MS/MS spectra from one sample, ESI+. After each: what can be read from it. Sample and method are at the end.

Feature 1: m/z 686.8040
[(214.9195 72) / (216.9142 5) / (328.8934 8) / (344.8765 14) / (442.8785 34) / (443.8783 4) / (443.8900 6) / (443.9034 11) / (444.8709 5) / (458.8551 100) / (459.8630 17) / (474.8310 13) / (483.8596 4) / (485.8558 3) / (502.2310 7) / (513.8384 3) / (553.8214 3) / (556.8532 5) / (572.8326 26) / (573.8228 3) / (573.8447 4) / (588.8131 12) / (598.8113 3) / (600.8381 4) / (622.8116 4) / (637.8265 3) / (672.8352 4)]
Likely inorganic or metal-containing ion. Estimated probability 0.65. Retention 0.4 min.

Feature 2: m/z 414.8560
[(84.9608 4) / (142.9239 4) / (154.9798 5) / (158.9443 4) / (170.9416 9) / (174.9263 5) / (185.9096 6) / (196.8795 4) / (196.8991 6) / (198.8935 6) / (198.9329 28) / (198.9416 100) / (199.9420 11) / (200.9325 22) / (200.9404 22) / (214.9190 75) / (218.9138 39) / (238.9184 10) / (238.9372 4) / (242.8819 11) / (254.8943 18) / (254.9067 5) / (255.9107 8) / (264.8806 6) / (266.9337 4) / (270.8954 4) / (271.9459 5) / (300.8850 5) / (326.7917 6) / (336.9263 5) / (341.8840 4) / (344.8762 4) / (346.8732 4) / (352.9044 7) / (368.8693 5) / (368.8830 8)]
Likely inorganic or metal-containing ion. Estimated probability 0.65. Retention 0.4 min.

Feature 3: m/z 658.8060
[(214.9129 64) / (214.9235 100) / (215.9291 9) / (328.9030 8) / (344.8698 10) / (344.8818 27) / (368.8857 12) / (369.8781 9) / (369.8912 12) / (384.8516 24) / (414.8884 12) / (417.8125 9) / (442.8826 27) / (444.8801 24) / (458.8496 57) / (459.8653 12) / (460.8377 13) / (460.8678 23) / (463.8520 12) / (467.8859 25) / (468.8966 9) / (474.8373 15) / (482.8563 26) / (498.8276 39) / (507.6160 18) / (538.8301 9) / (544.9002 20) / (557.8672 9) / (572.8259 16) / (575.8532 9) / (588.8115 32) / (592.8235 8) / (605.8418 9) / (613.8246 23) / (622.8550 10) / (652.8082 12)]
Likely inorganic or metal-containing ion. Estimated probability 0.65. Retention 0.4 min.

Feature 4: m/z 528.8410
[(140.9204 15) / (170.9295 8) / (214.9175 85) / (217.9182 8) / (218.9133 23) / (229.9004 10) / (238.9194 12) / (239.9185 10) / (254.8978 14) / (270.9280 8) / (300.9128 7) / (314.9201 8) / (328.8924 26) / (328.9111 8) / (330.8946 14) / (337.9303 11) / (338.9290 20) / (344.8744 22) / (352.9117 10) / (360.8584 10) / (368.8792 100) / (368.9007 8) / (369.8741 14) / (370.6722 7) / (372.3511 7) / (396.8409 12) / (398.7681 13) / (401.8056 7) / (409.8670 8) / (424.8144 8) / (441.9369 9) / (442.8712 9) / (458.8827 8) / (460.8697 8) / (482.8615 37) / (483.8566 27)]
Likely inorganic or metal-containing ion. Estimated probability 0.65. Retention 0.4 min.

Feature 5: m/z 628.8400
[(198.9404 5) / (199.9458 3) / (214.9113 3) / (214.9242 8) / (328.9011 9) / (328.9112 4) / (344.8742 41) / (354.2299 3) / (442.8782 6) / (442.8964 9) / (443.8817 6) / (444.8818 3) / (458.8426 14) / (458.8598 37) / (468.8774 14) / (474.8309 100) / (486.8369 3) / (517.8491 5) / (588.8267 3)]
Likely inorganic or metal-containing ion. Estimated probability 0.65. Retention 0.4 min.

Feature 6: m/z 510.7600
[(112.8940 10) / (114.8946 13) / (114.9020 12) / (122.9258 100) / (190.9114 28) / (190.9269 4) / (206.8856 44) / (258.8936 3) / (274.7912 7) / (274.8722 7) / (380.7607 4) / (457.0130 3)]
Likely inorganic or metal-containing ion. Estimated probability 0.80. Retention 0.4 min.

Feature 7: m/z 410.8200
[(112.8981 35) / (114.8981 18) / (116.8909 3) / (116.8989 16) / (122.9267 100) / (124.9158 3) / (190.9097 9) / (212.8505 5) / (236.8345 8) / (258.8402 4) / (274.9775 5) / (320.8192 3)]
Likely inorganic or metal-containing ion. Estimated probability 0.65. Retention 0.4 min.

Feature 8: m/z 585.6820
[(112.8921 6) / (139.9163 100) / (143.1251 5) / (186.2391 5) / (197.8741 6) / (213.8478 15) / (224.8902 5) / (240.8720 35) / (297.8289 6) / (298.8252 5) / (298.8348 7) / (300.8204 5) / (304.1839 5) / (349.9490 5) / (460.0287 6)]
Likely inorganic or metal-containing ion. Estimated probability 0.65. Retention 0.4 min.

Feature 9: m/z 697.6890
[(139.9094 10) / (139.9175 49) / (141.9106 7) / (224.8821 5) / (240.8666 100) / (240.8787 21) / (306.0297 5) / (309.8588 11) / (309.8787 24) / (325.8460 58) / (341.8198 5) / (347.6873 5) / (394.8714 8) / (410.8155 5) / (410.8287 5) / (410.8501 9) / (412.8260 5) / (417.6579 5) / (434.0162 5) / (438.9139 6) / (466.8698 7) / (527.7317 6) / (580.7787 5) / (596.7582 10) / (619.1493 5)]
Likely inorganic or metal-containing ion. Estimated probability 0.65. Retention 0.4 min.

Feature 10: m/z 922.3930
[(138.0621 14) / (213.0632 7) / (302.1389 6) / (479.0956 8) / (568.6523 16) / (573.0714 6) / (617.2992 6) / (647.3717 7) / (659.7174 6) / (672.1673 6) (C23H34N3O20+) / (719.3198 9) / (720.2980 20) / (722.1262 6) / (763.1306 20) / (828.1596 6) / (840.3289 7) / (870.0449 9) / (887.0889 8) / (891.2499 7) / (922.3827 100) (C37H60N7O20+ precursor)]
Best ion formula, uncertain: C37H60N7O20+. A better scan would help confirm this. Estimated probability 0.76. Retention 2.6 min.

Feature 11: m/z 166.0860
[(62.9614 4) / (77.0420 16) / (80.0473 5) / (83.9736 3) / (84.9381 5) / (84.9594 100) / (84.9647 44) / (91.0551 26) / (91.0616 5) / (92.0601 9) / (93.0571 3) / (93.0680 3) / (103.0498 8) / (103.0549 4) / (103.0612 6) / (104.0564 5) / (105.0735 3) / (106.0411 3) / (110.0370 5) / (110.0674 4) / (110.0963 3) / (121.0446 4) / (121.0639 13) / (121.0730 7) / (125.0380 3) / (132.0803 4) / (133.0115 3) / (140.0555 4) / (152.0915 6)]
Best ion formula, uncertain: C9H12NO2+. Some main peaks are unassigned, so the spectrum may be mixed. Retention 3.2 min.

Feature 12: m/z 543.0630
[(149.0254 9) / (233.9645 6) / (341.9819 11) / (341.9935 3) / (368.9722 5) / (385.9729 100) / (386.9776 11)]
Likely inorganic or metal-containing ion. Estimated probability 0.80. Retention 4.3 min.

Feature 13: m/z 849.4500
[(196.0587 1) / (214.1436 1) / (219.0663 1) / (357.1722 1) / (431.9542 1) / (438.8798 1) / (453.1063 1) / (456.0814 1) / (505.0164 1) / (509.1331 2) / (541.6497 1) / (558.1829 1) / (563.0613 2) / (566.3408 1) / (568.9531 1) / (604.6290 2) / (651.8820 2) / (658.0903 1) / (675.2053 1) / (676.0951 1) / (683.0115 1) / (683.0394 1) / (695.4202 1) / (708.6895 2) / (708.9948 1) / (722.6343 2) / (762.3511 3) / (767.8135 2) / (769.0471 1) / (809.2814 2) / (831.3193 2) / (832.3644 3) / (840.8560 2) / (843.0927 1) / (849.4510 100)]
Best ion formula, uncertain: C36H74KO19+. This ion alone may not settle the call. Retention 5.2 min.

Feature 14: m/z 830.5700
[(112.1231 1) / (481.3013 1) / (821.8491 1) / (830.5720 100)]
Best ion formula, uncertain: C48H81NO8P+. Retention 5.6 min.

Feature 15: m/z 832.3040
[(149.0244 15) (C8H5O3+) / (150.0345 5) / (193.0494 3) / (259.1201 4) / (263.0961 5) / (281.1022 15) (C14H17O6+) / (281.1151 8) (C18H17O3+) / (282.1069 13) / (299.1184 3) / (319.1311 4) / (381.1335 4) / (382.2313 3) / (473.1452 100) (C24H25O10+) / (473.1612 33) / (474.1354 18) / (474.1568 20) / (517.1727 5) / (518.1877 4) / (594.2124 6) (C28H36NO13+) / (616.7855 4) / (634.6387 3) / (654.9373 9) / (657.3036 5) (C39H45O9+) / (663.6562 4) / (665.2046 6) (C31H37O16+) / (672.0099 6) / (709.2131 54) / (710.2142 11) / (723.3734 3) / (733.0048 3) / (766.3928 5) / (783.3848 4) / (787.3408 5) / (815.7852 3) / (816.3887 7) / (828.0120 4)]
Best ion formula, uncertain: C40H50NO18+. A better scan would help confirm this. Estimated probability 0.80. Retention 7.2 min.

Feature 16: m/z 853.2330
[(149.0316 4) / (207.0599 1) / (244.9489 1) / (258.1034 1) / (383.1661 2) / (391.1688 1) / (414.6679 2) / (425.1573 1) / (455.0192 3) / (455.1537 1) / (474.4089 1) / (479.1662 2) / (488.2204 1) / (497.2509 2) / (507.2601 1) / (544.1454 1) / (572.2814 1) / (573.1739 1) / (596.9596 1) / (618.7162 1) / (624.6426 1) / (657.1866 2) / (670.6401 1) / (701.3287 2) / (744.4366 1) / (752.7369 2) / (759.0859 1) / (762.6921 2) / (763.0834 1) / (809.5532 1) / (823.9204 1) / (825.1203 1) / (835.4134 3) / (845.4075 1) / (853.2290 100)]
Best ion formula, uncertain: C40H46KO18+. This ion alone may not settle the call. Retention 7.2 min.

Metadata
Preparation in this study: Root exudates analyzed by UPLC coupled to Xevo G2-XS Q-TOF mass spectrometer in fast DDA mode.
This injection: run type: pooled QC
Data set: CoverCrop RootExudates LCMS/MS DDA
Tags: cover crops
